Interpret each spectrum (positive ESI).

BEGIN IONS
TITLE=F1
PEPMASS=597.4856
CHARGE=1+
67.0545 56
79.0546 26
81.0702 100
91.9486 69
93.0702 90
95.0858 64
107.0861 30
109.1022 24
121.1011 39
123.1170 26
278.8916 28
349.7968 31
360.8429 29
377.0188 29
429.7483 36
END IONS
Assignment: Small ions: 123.1170 C9H15+, 109.1022 C8H13+, 107.0861 C8H11+, 95.0858 C7H11+, 93.0702 C7H9+, 81.0702 C6H9+, 79.0546 C6H7+, 67.0545 C5H7+. No confident formula. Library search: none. Retention 19.2 min. Collision energy 27.5.

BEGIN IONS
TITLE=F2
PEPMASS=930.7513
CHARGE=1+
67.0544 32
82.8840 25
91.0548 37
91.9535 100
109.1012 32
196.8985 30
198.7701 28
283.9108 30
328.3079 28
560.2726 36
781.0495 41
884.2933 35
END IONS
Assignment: Best ion formula, uncertain: C60H100NO6+. This scan alone may not settle the call. Much of the strong signal is not assigned to this ion. Retention 19.2 min. Collision energy 27.5.

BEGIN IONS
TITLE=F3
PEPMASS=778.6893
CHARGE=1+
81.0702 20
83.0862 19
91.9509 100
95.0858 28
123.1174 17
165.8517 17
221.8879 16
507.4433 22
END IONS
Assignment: Best ion formula, uncertain: C48H92NO6+. Much of the strong signal is not assigned to this ion. Retention 19.2 min. Collision energy 27.5.

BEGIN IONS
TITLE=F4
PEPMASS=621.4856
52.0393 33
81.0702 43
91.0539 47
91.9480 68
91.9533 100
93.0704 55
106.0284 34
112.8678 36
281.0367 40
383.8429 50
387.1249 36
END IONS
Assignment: Best ion formula, uncertain: C41H65O4+. This scan alone may not settle the call. Much of the strong signal is not assigned to this ion. Retention 19.2 min. Collision energy 27.5.

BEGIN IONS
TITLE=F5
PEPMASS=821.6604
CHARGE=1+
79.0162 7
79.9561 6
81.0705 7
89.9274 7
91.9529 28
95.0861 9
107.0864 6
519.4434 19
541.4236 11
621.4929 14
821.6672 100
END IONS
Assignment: Best ion formula, uncertain: C51H90NaO6+. This scan alone may not settle the call. Retention 19.2 min. Collision energy 27.5.
Assigned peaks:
79.0162 C3H4NaO+
81.0705 C6H9+
95.0861 C7H11+
107.0864 C8H11+
821.6672 precursor

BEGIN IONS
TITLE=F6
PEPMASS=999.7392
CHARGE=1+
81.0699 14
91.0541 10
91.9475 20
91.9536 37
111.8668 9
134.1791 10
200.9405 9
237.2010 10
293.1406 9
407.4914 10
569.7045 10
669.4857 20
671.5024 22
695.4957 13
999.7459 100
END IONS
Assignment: Composition C65H100NaO6+; not identified further. Another ion of the same compound would help confirm this. Retention 19.2 min. Collision energy 27.5.

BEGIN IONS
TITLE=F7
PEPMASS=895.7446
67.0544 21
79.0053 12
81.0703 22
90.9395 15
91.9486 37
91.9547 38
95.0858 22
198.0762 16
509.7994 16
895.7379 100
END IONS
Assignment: Best ion formula, uncertain: C57H99O7+. Another ion of the same compound would help confirm this. Retention 19.2 min. Collision energy 27.5.

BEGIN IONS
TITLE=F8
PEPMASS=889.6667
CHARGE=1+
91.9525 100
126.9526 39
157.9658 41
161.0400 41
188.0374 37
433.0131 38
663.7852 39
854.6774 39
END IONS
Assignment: Composition C55H94KO6+; not identified further. Another ion of the same compound would help confirm this. Much of the strong signal is not assigned to this ion. Retention 19.2 min. Collision energy 27.5.

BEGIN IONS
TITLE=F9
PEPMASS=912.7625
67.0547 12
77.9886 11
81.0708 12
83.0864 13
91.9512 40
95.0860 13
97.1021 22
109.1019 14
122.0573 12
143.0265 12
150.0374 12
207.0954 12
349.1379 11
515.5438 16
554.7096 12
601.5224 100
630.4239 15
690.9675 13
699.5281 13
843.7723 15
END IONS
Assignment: Best ion formula, uncertain: C57H102NO7+. Retention 19.3 min. Collision energy 27.5.
Assigned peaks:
67.0547 C5H7+
81.0708 C6H9+
83.0864 C6H11+
95.0860 C7H11+
97.1021 C7H13+
109.1019 C8H13+
601.5224 C39H69O4+

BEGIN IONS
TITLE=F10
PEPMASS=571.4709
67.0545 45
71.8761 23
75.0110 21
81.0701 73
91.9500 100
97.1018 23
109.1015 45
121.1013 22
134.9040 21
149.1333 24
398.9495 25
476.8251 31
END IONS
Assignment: Composition C37H63O4+; not identified further. This scan alone may not settle the call. Retention 19.3 min. Collision energy 27.5.
Assigned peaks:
67.0545 C5H7+
81.0701 C6H9+
97.1018 C7H13+
109.1015 C8H13+
121.1013 C9H13+
149.1333 C11H17+

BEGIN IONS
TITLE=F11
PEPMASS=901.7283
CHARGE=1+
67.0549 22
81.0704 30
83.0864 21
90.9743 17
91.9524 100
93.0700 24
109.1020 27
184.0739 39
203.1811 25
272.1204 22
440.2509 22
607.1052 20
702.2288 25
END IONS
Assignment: Small ions: 109.1020 C8H13+, 93.0700 C7H9+, 83.0864 C6H11+, 81.0704 C6H9+, 67.0549 C5H7+. No confident formula. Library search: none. Retention 19.3 min. Collision energy 27.5.

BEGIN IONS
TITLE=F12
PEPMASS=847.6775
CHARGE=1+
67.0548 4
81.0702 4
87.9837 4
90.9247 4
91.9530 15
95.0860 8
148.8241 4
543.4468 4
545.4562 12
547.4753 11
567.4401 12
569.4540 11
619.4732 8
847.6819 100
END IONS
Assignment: Composition C53H92NaO6+; not identified further. Class: Glycerolipids. Retention 19.3 min. Collision energy 27.5.
Assigned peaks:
67.0548 C5H7+
81.0702 C6H9+
95.0860 C7H11+
543.4468 C35H59O4+
619.4732 C39H64NaO4+
847.6819 precursor

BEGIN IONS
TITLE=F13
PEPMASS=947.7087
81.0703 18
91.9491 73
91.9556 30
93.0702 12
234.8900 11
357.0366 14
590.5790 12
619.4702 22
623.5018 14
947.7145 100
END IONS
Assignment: Composition C61H96NaO6+; not identified further. Another ion of the same compound would help confirm this. Retention 19.3 min. Collision energy 27.5.

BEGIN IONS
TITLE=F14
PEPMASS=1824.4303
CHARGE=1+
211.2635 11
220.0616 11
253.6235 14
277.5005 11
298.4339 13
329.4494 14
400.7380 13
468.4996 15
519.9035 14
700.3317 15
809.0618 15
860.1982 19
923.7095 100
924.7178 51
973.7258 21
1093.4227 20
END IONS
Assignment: Best ion formula, uncertain: C118H192NaO12+. Another ion of the same compound would help confirm this. Much of the strong signal is not assigned to this ion. Retention 19.3 min. Collision energy 27.5.

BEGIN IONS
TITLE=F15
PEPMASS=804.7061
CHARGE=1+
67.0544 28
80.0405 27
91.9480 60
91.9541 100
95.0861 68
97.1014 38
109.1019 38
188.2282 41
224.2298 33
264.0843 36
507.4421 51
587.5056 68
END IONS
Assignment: Best ion formula, uncertain: C50H94NO6+. This scan alone may not settle the call. Retention 19.3 min. Collision energy 27.5.

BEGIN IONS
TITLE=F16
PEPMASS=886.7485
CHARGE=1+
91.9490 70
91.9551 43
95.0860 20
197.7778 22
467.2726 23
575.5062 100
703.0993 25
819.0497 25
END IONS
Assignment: Composition C55H100NO7+; not identified further. This scan alone may not settle the call. Much of the strong signal is not assigned to this ion. Retention 19.3 min. Collision energy 27.5.

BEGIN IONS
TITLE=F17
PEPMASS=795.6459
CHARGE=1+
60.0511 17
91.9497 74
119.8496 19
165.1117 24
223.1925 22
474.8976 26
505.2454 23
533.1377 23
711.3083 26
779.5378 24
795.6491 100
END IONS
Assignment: Composition C49H88NaO6+; not identified further. This scan alone may not settle the call. Much of the strong signal is not assigned to this ion. Retention 19.3 min. Collision energy 27.5.

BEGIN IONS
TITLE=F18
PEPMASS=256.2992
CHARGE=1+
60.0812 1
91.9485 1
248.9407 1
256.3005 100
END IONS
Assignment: Composition C17H38N+; not identified further. Retention 19.3 min. Collision energy 27.5.

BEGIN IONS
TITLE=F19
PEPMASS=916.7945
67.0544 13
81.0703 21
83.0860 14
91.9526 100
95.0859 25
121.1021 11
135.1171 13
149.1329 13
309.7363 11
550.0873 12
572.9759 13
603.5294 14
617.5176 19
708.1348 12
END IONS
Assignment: Best ion formula, uncertain: C57H106NO7+. This scan alone may not settle the call. Much of the strong signal is not assigned to this ion. The spectrum may be mixed. Retention 19.3 min. Collision energy 27.5.

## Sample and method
Instrument: Thermo Q Exactive Orbitrap
Sample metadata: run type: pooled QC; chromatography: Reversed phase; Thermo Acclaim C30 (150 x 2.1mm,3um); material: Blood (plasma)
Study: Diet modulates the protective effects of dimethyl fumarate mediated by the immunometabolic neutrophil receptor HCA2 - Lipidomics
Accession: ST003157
